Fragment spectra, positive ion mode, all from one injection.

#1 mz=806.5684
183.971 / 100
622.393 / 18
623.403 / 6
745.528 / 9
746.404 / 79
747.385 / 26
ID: Ion formula probably C46H81NO8P+. This scan alone may not settle the call. Much of the strong signal is not assigned to this ion. Eluted at 17.7 min.

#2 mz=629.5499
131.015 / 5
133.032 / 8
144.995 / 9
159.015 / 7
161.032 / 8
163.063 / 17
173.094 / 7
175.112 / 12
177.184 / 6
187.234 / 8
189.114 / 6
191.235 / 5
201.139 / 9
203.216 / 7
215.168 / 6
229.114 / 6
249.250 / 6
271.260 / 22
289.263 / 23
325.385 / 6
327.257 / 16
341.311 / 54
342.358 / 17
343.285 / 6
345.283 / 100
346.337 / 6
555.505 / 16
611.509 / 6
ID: Ion formula probably C41H73O4+. This scan alone may not settle the call. Much of the strong signal is not assigned to this ion. Eluted at 17.9 min.

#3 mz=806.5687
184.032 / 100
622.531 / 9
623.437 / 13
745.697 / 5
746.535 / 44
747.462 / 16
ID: Ion formula probably C46H81NO8P+. This scan alone may not settle the call. Eluted at 17.9 min.

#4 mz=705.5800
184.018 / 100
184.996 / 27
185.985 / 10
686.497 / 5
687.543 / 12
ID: Ion formula probably C40H82O7P+. This scan alone may not settle the call. Much of the strong signal is not assigned to this ion. Eluted at 18.3 min.

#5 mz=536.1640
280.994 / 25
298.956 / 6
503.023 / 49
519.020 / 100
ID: Likely siloxane background ion. This scan alone may not settle the call. Eluted at 18.6 min.

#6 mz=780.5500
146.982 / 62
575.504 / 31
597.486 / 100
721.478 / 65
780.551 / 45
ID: Likely formula C42H80NO8P ([M+Na]+, ion C42H80NNaO8P+). Eluted at 18.9 min.
Fragment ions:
780.551 C42H80NNaO8P+ (precursor)
721.478 C39H71NaO8P+
146.982 C2H5NaO4P+

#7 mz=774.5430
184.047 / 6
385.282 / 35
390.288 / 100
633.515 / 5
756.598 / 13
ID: Ion formula probably C45H77NO7P+. This scan alone may not settle the call. Eluted at 19.8 min.

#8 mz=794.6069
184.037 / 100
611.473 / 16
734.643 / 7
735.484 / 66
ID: A weak lead: PC 38:3, C46H86NO8P, [M+H-H2O]+. This scan alone may not settle the call. Eluted at 19.9 min.
Fragment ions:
184.037 C4H11NO5P+

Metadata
Organism: Homo sapiens
Instrument: LTQ Velos ETD
Method: LC-MS/MS lipidomics, positive mode
Clinical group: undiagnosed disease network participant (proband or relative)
Material: blood plasma
Project: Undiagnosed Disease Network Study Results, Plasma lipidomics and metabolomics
